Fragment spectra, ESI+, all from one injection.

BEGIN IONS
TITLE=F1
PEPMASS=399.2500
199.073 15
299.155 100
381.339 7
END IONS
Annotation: The ion is C18H40O7P+. A better scan would help confirm this. Much of the strong signal is not assigned to this ion. Eluted at 32.8 min.

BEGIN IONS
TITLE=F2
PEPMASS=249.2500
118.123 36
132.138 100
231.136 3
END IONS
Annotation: Formula: undetermined. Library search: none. Eluted at 32.9 min.

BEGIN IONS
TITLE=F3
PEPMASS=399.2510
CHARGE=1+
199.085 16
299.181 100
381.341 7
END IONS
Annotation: The ion is C18H40O7P+. A better scan would help confirm this. Much of the strong signal is not assigned to this ion. Eluted at 33.0 min.

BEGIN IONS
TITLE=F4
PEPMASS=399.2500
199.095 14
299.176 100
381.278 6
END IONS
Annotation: [M+H]+ of C18H39O7P, probably Tri(butoxyethyl)phosphate, CCCCOCCOP(=O)(OCCOCCCC)OCCOCCCC. A better scan would help confirm this. Eluted at 33.8 min.
Ranked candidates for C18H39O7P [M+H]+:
  Tri(butoxyethyl)phosphate, CCCCOCCOP(=O)(OCCOCCCC)OCCOCCCC: 85%
  not listed: 15%
Assigned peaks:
  299.176 = C16H28O3P+ (C2H12O4 lost)

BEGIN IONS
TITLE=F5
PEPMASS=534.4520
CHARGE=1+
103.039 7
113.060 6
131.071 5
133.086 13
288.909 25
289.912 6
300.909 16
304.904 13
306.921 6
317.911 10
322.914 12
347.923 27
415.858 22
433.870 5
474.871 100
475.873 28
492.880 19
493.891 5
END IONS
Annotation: Best ion formula, uncertain: C33H60NO4+. A better scan would help confirm this. Much of the strong signal is not assigned to this ion. Eluted at 33.4 min.

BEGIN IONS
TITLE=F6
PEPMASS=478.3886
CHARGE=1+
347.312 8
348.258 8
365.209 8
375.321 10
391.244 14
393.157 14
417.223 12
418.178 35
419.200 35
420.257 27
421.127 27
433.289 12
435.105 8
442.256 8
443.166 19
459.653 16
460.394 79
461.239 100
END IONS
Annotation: Best ion formula, uncertain: C29H52NO4+. Eluted at 33.2 min.

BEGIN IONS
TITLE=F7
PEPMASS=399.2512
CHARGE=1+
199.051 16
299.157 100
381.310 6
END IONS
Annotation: The ion is C18H40O7P+. A better scan would help confirm this. Much of the strong signal is not assigned to this ion. Eluted at 33.3 min.

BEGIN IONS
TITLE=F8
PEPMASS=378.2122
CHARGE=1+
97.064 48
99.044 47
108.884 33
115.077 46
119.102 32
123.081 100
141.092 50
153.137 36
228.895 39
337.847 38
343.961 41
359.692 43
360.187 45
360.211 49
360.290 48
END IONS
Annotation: Best ion formula, uncertain: C17H32NO8+. This spectrum alone may not be enough to confirm it. Eluted at 33.4 min.

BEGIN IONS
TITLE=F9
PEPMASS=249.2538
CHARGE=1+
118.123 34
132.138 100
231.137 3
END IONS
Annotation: Fragments with one fitting formula: 132.138 C7H18NO+, 118.123 C6H16NO+. Formula: undetermined. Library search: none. Eluted at 33.9 min.

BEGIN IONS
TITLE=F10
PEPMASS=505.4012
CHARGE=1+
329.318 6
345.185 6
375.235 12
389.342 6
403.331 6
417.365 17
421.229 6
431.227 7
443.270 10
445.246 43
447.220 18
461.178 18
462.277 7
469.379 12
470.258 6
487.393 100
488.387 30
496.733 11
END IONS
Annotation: Best ion formula, uncertain: C30H53N2O4+. A better scan would help confirm this. Eluted at 33.1 min.

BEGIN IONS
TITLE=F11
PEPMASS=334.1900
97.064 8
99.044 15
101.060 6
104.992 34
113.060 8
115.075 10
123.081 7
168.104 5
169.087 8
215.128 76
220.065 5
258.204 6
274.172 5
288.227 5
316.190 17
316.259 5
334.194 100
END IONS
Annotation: Fragments with one fitting formula: 123.081 C8H11O+, 113.060 C6H9O2+, 101.060 C5H9O2+, 99.044 C5H7O2+. Formula: undetermined. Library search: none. Eluted at 33.4 min.

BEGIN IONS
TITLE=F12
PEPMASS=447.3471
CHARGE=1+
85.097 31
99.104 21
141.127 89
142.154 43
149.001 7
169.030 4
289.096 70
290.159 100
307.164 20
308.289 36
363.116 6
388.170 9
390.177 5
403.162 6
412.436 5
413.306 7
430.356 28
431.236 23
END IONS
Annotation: Best ion formula, uncertain: C28H47O4+. Much of the strong signal is not assigned to this ion. Eluted at 33.6 min.

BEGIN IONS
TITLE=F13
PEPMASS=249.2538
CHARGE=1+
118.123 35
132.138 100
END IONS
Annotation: Fragments with one fitting formula: 132.138 C7H18NO+, 118.123 C6H16NO+. Formula: undetermined. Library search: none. Eluted at 33.3 min.

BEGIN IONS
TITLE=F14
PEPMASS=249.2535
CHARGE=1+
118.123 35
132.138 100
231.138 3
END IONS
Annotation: Fragments with one fitting formula: 132.138 C7H18NO+, 118.123 C6H16NO+. Formula: undetermined. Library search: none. Eluted at 33.1 min.

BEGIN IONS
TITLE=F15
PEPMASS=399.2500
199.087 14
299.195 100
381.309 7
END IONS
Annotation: The ion is C18H40O7P+. A better scan would help confirm this. Much of the strong signal is not assigned to this ion. Eluted at 34.0 min.

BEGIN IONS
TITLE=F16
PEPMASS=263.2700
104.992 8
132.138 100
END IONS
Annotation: Best ion formula, uncertain: C14H35N2O2+. Eluted at 33.6 min.
Assigned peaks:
  132.138 = C7H18NO+ (C7H17NO lost)

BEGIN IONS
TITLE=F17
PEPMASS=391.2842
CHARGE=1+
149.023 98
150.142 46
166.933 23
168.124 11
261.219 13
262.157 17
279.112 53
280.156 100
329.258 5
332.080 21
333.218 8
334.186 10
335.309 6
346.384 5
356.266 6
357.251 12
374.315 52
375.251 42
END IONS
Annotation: Best ion formula, uncertain: C24H39O4+. Eluted at 33.5 min.

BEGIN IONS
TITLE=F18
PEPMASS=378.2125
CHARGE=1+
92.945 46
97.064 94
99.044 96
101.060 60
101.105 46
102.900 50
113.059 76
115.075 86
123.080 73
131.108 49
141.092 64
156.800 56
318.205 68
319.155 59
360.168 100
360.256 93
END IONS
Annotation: Best ion formula, uncertain: C17H32NO8+. This spectrum alone may not be enough to confirm it. Eluted at 33.8 min.

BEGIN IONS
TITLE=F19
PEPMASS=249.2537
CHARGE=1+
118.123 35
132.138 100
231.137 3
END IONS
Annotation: Fragments with one fitting formula: 132.138 C7H18NO+, 118.123 C6H16NO+. Formula: undetermined. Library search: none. Eluted at 33.5 min.

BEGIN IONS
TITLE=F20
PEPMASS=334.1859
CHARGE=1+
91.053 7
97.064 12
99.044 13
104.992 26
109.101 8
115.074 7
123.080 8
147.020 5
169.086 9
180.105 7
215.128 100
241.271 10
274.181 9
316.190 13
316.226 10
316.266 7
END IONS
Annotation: Formula candidates: C15H28NO7+ (score 0.54, explains 45%). Under C15H28NO7+: main product ions: 215.128 C11H19O4+, 169.086 C9H13O3+, 123.080 C8H11O+, 115.074 C6H11O2+, 109.101 C8H13+, 99.044 C5H7O2+, 97.064 C6H9O+, 91.053 C7H7+. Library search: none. Eluted at 33.0 min.

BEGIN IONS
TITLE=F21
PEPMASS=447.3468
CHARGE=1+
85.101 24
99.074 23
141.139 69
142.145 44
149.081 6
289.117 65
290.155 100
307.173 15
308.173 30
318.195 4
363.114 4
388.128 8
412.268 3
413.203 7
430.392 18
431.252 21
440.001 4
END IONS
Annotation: Best ion formula, uncertain: C28H47O4+. A better scan would help confirm this. Much of the strong signal is not assigned to this ion. Eluted at 34.0 min.

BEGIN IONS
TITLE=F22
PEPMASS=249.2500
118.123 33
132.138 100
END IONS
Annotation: Formula: undetermined. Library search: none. Eluted at 33.7 min.

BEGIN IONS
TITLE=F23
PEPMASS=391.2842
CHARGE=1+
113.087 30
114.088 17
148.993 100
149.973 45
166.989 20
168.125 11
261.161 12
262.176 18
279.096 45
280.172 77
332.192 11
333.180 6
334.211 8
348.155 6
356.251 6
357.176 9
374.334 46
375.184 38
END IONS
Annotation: The ion is C24H39O4+. A better scan would help confirm this. Much of the strong signal is not assigned to this ion. Eluted at 34.1 min.

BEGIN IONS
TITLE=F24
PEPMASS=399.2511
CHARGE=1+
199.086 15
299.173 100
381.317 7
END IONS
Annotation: The ion is C18H40O7P+. A better scan would help confirm this. Much of the strong signal is not assigned to this ion. Eluted at 33.6 min.

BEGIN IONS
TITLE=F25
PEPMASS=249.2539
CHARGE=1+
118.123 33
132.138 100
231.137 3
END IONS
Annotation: Fragments with one fitting formula: 132.138 C7H18NO+, 118.123 C6H16NO+. Formula: undetermined. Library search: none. Eluted at 33.8 min.

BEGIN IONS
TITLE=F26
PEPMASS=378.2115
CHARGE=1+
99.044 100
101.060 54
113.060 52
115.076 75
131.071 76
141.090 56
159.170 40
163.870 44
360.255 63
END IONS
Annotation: Best ion formula, uncertain: C17H32NO8+. Eluted at 32.9 min.
Ranked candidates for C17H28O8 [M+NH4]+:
  CC1(C)OC2COC3(C4OC(C)(C)OC4CO)OC(C)(C)OC3C2O1: 11%
  not listed: 89%
Assigned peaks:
  131.071 = C6H11O3+
  115.076 = C6H11O2+
  113.060 = C6H9O2+
  101.060 = C5H9O2+
  99.044 = C5H7O2+

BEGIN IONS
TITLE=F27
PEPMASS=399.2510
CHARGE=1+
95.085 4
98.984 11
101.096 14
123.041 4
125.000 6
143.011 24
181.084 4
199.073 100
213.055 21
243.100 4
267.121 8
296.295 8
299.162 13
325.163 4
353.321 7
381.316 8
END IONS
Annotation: Tentatively Tri(butoxyethyl)phosphate, CCCCOCCOP(=O)(OCCOCCCC)OCCOCCCC (C18H39O7P, [M+H]+). Eluted at 33.0 min.
Ranked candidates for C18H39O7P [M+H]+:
  Tri(butoxyethyl)phosphate, CCCCOCCOP(=O)(OCCOCCCC)OCCOCCCC: 54%
  not listed: 46%
Assigned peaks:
  299.162 = C12H28O6P+ (C6H12O lost)
  199.073 = C6H16O5P+
  143.011 = C2H8O5P+
  125.000 = C2H6O4P+
  101.096 = C6H13O+
  98.984 = H4O4P+

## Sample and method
Organism or sample type: Homo sapiens
Mass spectrometer: LTQ Velos ETD
Method: LC-MS/MS lipidomics positive mode
Material: blood plasma
Clinical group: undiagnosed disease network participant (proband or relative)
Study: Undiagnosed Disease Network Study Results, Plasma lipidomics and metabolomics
